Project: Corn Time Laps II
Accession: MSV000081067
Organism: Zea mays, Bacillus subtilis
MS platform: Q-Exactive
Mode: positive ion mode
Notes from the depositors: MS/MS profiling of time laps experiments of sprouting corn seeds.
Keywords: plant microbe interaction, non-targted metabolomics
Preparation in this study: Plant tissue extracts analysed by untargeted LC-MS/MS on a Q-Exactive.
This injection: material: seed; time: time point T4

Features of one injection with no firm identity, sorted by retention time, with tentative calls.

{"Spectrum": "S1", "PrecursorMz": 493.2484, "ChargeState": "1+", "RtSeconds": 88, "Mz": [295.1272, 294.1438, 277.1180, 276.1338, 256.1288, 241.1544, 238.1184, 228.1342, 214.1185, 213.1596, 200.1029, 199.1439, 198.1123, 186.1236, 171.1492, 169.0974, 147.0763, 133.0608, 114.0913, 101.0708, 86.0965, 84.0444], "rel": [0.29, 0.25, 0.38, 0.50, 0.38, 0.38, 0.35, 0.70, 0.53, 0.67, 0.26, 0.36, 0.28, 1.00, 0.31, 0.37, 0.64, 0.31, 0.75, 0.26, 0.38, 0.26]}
Tentative composition C20H37N4O10+. A better scan would help confirm this.
Peak assignments: 84.0444: C4H6NO+; 86.0965: C5H12N+; 101.0708: C4H9N2O+; 114.0913: C6H12NO+; 133.0608: C4H9N2O3+; 147.0763: C5H11N2O3+; 169.0974: C8H13N2O2+; 171.1492: C9H19N2O+; 186.1236: C8H16N3O2+; 198.1123: C10H16NO3+; 199.1439: C10H19N2O2+; 200.1029: C8H14N3O3+; 213.1596: C11H21N2O2+; 214.1185: C9H16N3O3+; 228.1342: C10H18N3O3+; 238.1184: C11H16N3O3+; 241.1544: C12H21N2O3+; 256.1288: C11H18N3O4+

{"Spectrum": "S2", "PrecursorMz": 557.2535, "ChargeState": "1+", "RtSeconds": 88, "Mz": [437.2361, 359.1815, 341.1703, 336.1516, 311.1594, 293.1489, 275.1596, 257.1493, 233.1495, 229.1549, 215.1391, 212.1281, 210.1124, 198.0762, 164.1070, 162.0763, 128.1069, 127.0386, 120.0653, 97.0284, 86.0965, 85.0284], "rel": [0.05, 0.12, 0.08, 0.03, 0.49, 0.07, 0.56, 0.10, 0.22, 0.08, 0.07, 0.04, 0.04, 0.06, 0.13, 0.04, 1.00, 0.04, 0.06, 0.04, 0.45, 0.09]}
Losses from the precursor: C12H20O10 to 233.1495. Low-mass fragments fit 120.0653 C4H10NO3+, 86.0965 C5H12N+, 85.0284 C4H5O2+. Often a marker: 86.0965 (leucine or isoleucine immonium); isomers are possible. Candidate ion formulas, none certain: C26H41N2O9S+ (100% of fragment height).

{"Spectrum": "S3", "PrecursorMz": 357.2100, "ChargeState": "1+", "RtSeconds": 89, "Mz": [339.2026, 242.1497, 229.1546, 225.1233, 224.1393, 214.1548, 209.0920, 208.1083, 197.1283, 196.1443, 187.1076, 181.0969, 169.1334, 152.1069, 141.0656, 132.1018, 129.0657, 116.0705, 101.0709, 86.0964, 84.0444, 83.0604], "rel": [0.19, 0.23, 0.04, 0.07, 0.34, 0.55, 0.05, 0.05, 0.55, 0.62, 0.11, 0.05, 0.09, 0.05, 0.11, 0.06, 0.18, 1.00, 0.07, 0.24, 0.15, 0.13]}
Ion C16H29N4O5+, likely [M+H]+ of C16H28N4O5; structure open.
Peak assignments: 83.0604: C4H7N2+; 84.0444: C4H6NO+; 86.0964: C5H12N+; 101.0709: C4H9N2O+; 116.0705: C5H10NO2+; 129.0657: C5H9N2O2+; 132.1018: C6H14NO2+; 141.0656: C6H9N2O2+; 152.1069: C9H14NO+; 169.1334: C9H17N2O+; 181.0969: C9H13N2O2+; 187.1076: C8H15N2O3+; 196.1443: C10H18N3O+; 197.1283: C10H17N2O2+; 208.1083: C10H14N3O2+; 209.0920: C10H13N2O3+; 214.1548: C10H20N3O2+; 224.1393: C11H18N3O2+; 225.1233: C11H17N2O3+; 229.1546: C11H21N2O3+; 242.1497: C11H20N3O3+; 339.2026: C16H27N4O4+ (H2O lost)

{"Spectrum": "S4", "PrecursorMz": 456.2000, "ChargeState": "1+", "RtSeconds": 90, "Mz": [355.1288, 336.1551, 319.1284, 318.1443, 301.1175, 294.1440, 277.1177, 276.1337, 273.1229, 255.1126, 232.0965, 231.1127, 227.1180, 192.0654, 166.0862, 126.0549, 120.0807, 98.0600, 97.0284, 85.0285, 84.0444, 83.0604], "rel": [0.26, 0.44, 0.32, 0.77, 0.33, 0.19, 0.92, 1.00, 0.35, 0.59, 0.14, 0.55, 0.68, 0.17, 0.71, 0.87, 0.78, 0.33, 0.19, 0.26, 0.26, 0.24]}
Low-mass fragments fit 120.0807 C8H10N+, 85.0285 C4H5O2+, 84.0444 C4H6NO+, 83.0604 C4H7N2+. Often a marker: 120.0807 (phenylalanine immonium), 84.0444 (glutamate or glutamine fragment); isomers are possible. Candidate ion formulas, none certain: C17H34N3O9S+ (100% of fragment height).

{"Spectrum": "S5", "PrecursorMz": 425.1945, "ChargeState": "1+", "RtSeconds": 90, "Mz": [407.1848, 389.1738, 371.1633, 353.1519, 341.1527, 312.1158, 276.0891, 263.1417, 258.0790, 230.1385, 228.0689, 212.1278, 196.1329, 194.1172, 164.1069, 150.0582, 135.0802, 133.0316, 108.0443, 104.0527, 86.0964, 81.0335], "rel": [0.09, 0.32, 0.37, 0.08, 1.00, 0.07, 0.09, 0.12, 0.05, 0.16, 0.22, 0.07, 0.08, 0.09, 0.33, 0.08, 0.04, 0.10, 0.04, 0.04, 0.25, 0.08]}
Tentative composition C17H33N2O8S+.
Peak assignments: 81.0335: C5H5O+; 86.0964: C5H12N+; 104.0527: C4H10NS+; 108.0443: C6H6NO+; 133.0316: C5H9O2S+; 150.0582: C5H12NO2S+; 164.1069: C10H14NO+; 194.1172: C11H16NO2+; 196.1329: C11H18NO2+; 212.1278: C11H18NO3+; 228.0689: C10H14NO3S+; 230.1385: C11H20NO4+; 263.1417: C11H23N2O3S+; 276.0891: C11H18NO5S+; 341.1527: C16H25N2O4S+ (CH8O4 lost); 353.1519: C17H25N2O4S+ (H8O4 lost); 371.1633: C17H27N2O5S+ (3 H2O lost); 389.1738: C17H29N2O6S+ (2 H2O lost); 407.1848: C17H31N2O7S+ (H2O lost)

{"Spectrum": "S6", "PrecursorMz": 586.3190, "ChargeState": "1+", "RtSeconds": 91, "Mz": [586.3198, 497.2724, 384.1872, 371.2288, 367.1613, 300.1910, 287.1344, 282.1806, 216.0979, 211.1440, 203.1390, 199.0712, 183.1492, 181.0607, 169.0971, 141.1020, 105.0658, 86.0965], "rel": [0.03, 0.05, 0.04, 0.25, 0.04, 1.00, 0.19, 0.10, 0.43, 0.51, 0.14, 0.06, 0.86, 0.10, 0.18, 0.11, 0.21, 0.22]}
Ion C25H44N7O9+, likely [M+H]+ of C25H43N7O9; structure open.
Peak assignments: 86.0965: C5H12N+; 105.0658: C3H9N2O2+; 141.1020: C7H13N2O+; 169.0971: C8H13N2O2+; 181.0607: C8H9N2O3+; 183.1492: C10H19N2O+; 199.0712: C8H11N2O4+; 203.1390: C9H19N2O3+; 211.1440: C11H19N2O2+; 216.0979: C8H14N3O4+; 282.1806: C14H24N3O3+; 300.1910: C14H26N3O4+; 367.1613: C16H23N4O6+; 497.2724: C22H37N6O7+ (C3H7NO2 lost); 586.3198: C25H44N7O9+ precursor

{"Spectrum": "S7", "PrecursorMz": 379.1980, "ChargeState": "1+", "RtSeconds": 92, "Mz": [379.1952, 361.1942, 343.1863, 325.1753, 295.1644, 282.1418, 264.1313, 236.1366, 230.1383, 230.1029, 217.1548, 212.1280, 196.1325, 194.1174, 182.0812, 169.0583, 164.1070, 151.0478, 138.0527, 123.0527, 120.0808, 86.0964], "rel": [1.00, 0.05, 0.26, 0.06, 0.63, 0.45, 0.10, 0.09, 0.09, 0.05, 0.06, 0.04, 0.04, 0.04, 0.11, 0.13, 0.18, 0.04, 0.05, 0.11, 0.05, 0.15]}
Tentative composition C16H28N4NaO5+.
Peak assignments: 86.0964: C5H12N+; 120.0808: C8H10N+; 123.0527: C4H8N2NaO+; 138.0527: C5H9NNaO2+; 151.0478: C5H8N2NaO2+; 164.1070: C10H14NO+; 169.0583: C5H10N2NaO3+; 182.0812: C9H12NO3+; 194.1174: C11H16NO2+; 196.1325: C11H18NO2+; 212.1280: C11H18NO3+; 217.1548: C10H21N2O3+; 230.1029: C10H16NO5+; 230.1383: C11H20NO4+; 236.1366: C10H19N3NaO2+; 264.1313: C11H19N3NaO3+; 282.1418: C11H21N3NaO4+ (C5H7NO lost); 379.1952: C16H28N4NaO5+ precursor

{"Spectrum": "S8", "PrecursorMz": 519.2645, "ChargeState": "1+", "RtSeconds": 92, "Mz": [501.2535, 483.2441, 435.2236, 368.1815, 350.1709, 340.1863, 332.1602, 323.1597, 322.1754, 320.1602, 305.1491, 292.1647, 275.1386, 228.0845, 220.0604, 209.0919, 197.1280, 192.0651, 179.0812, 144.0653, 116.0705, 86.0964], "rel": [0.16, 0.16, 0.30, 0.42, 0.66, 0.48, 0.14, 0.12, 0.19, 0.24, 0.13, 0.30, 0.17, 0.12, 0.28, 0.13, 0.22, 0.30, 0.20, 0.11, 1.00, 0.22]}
Tentative composition C22H39N4O10+.
Peak assignments: 86.0964: C5H12N+; 116.0705: C5H10NO2+; 144.0653: C6H10NO3+; 179.0812: C9H11N2O2+; 192.0651: C10H10NO3+; 197.1280: C10H17N2O2+; 209.0919: C10H13N2O3+; 220.0604: C11H10NO4+; 275.1386: C15H19N2O3+; 292.1647: C15H22N3O3+; 320.1602: C18H24O5+•; 322.1754: C16H24N3O4+; 323.1597: C16H23N2O5+; 332.1602: C19H24O5+•; 340.1863: C16H26N3O5+; 350.1709: C19H26O6+•; 368.1815: C17H26N3O6+; 483.2441: C22H35N4O8+ (2 H2O lost); 501.2535: C22H37N4O9+ (H2O lost)
Possible structures for C22H38N4O10 [M+H]+ (probability): CC(C)CC(NC(=O)C(CCC(N)=O)NCC(=O)C(O)C(O)C(O)CO)C(=O)N1CCCC1C(=O)O (in silico) 0.12; something else 0.88

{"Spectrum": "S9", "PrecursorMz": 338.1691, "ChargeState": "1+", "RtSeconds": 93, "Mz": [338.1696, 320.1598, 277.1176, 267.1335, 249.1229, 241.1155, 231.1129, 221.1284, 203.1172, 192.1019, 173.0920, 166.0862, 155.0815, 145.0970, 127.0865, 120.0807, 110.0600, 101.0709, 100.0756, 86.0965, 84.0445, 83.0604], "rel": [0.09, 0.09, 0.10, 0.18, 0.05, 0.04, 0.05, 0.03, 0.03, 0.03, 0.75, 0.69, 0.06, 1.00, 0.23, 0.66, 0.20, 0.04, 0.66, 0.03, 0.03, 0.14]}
[M+H]+ of C16H23N3O5; a weak lead is Thr-Ala-Phe, CC(NC(=O)C(N)C(C)O)C(=O)NC(Cc1ccccc1)C(=O)O or something close to it.
Peak assignments: 83.0604: C4H7N2+; 100.0756: C5H10NO+; 101.0709: C4H9N2O+; 110.0600: C6H8NO+; 120.0807: C8H10N+; 127.0865: C6H11N2O+; 145.0970: C6H13N2O2+; 155.0815: C7H11N2O2+; 166.0862: C9H12NO2+; 173.0920: C7H13N2O3+; 231.1129: C13H15N2O2+; 249.1229: C13H17N2O3+ (C3H7NO2 lost); 267.1335: C13H19N2O4+ (C3H5NO lost); 277.1176: C14H17N2O4+ (C2H7NO lost); 320.1598: C16H22N3O4+ (H2O lost); 338.1696: C16H24N3O5+ precursor
Possible structures for C16H23N3O5 [M+H]+ (probability): Thr-Ala-Phe, CC(NC(=O)C(N)C(C)O)C(=O)NC(Cc1ccccc1)C(=O)O 0.27; Ala-Thr-Phe, CC(N)C(=O)NC(C(=O)NC(Cc1ccccc1)C(=O)O)C(C)O 0.05; something else 0.68

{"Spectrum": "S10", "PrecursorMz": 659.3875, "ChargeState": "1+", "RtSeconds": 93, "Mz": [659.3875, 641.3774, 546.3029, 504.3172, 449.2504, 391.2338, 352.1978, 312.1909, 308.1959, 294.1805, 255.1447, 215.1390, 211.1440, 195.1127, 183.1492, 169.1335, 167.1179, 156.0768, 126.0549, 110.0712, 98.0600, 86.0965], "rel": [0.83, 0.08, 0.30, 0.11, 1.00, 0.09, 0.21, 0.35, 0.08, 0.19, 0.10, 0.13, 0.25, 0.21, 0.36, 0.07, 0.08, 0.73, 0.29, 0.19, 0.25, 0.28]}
Ion C32H51N8O7+, likely [M+H]+ of C32H50N8O7; structure open.
Peak assignments: 86.0965: C5H12N+; 98.0600: C5H8NO+; 110.0712: C5H8N3+; 126.0549: C6H8NO2+; 156.0768: C6H10N3O2+; 167.1179: C9H15N2O+; 169.1335: C9H17N2O+; 183.1492: C10H19N2O+; 195.1127: C10H15N2O2+; 211.1440: C11H19N2O2+; 215.1390: C10H19N2O3+; 294.1805: C15H24N3O3+; 308.1959: C16H26N3O3+; 312.1909: C15H26N3O4+; 352.1978: C16H26N5O4+; 449.2504: C21H33N6O5+; 504.3172: C26H42N5O5+; 546.3029: C26H40N7O6+; 641.3774: C32H49N8O6+ (H2O lost); 659.3875: C32H51N8O7+ precursor
Possible structures for C32H50N8O7 [M+H]+ (probability): CC(C)CC(N)C(=O)N1CCCC1C(=O)N1CCCC1C(=O)N1CCCC1C(=O)NC(C(=O)NC(Cc1cnc[nH]1)C(=O)O)C(C)C (in silico) 0.08; CCC(C)C(N)C(=O)N1CCCC1C(=O)N1CCCC1C(=O)N1CCCC1C(=O)NC(C(=O)NC(Cc1cnc[nH]1)C(=O)O)C(C)C (in silico) 0.04; something else 0.88

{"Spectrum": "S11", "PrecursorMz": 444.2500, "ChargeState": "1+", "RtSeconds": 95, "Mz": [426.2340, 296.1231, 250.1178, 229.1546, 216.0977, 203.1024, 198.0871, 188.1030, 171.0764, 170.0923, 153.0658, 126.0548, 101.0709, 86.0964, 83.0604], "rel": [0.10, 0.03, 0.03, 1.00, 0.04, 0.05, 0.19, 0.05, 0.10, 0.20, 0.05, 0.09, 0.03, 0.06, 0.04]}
Low-mass fragments fit 171.0764 C7H11N2O3+, 86.0964 C5H12N+.

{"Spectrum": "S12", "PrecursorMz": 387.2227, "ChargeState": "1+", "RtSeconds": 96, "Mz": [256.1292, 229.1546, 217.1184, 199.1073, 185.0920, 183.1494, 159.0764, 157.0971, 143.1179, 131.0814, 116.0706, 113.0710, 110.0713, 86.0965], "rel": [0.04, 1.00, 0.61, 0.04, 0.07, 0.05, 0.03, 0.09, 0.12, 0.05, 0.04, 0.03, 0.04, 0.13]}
Ion C17H31N4O6+, likely [M+H]+ of C17H30N4O6; structure open.
Peak assignments: 86.0965: C5H12N+; 110.0713: C5H8N3+; 116.0706: C5H10NO2+; 131.0814: C5H11N2O2+; 143.1179: C7H15N2O+; 157.0971: C7H13N2O2+; 183.1494: C10H19N2O+; 185.0920: C8H13N2O3+; 199.1073: C9H15N2O3+; 217.1184: C9H17N2O4+; 229.1546: C11H21N2O3+; 256.1292: C11H18N3O4+

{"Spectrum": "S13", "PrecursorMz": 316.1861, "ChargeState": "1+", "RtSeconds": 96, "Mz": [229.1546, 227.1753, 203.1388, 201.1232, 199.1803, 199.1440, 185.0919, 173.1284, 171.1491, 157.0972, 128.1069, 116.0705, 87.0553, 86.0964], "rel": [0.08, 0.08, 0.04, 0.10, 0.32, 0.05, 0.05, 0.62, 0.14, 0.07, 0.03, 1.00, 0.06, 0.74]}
[M+H]+ of C14H25N3O5; a weak lead is Ser-Leu-Pro, CC(C)CC(NC(=O)C(N)CO)C(=O)N1CCCC1C(=O)O or something close to it. Class: Carboxylic acids and derivatives.
Peak assignments: 86.0964: C5H12N+; 87.0553: C3H7N2O+; 116.0705: C5H10NO2+; 157.0972: C7H13N2O2+; 171.1491: C9H19N2O+; 173.1284: C8H17N2O2+; 185.0919: C8H13N2O3+; 199.1440: C10H19N2O2+; 199.1803: C11H23N2O+; 201.1232: C9H17N2O3+; 227.1753: C12H23N2O2+ (C2H3NO3 lost); 229.1546: C11H21N2O3+ (C3H5NO2 lost)
Possible structures for C14H25N3O5 [M+H]+ (probability): Ser-Ile-Pro, CCC(C)C(NC(=O)C(N)CO)C(=O)N1CCCC1C(=O)O 0.17; Ser-Leu-Pro, CC(C)CC(NC(=O)C(N)CO)C(=O)N1CCCC1C(=O)O 0.05; Ile-Ser-Pro, CCC(C)C(N)C(=O)NC(CO)C(=O)N1CCCC1C(=O)O 0.05; something else 0.73

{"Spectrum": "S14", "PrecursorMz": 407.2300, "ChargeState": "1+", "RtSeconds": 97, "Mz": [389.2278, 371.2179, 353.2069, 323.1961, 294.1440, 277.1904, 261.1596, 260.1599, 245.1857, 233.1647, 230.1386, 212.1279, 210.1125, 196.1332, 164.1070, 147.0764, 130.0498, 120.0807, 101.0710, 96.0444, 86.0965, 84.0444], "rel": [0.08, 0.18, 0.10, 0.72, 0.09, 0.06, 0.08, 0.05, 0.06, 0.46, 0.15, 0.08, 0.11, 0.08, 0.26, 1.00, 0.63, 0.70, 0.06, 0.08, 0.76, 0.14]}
[M+H]+ of C20H30N4O5; a weak lead is Phe-Leu-Gln, CC(C)CC(NC(=O)C(N)Cc1ccccc1)C(=O)NC(CCC(N)=O)C(=O)O or something close to it.
Peak assignments: 84.0444: C4H6NO+; 86.0965: C5H12N+; 96.0444: C5H6NO+; 101.0710: C4H9N2O+; 120.0807: C8H10N+; 130.0498: C5H8NO3+; 147.0764: C5H11N2O3+; 164.1070: C10H14NO+; 196.1332: C11H18NO2+; 210.1125: C11H16NO3+; 212.1279: C11H18NO3+; 230.1386: C11H20NO4+; 233.1647: C14H21N2O+; 245.1857: C12H25N2O3+; 260.1599: C11H22N3O4+; 261.1596: C15H21N2O2+; 277.1904: C16H25N2O2+; 294.1440: C14H20N3O4+; 323.1961: C17H27N2O4+ (C3H4N2O lost); 353.2069: C18H29N2O5+ (C2H2N2 lost)
Possible structures for C20H30N4O5 [M+H]+ (probability): Phe-Leu-Gln, CC(C)CC(NC(=O)C(N)Cc1ccccc1)C(=O)NC(CCC(N)=O)C(=O)O 0.11; something else 0.89

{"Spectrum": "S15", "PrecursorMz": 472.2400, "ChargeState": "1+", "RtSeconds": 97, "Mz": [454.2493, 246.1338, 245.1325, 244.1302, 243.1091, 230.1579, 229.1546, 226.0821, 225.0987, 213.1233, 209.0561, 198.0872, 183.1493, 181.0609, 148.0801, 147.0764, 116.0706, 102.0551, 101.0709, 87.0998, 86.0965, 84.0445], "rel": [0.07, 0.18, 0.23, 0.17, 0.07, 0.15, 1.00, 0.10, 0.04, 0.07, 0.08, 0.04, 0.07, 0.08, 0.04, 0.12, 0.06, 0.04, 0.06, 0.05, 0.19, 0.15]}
Low-mass fragments fit 147.0764 C5H11N2O3+, 116.0706 C5H10NO2+, 101.0709 C4H9N2O+, 86.0965 C5H12N+, 84.0445 C4H6NO+. Often a marker: 86.0965 (leucine or isoleucine immonium), 84.0445 (glutamate or glutamine fragment); isomers are possible.
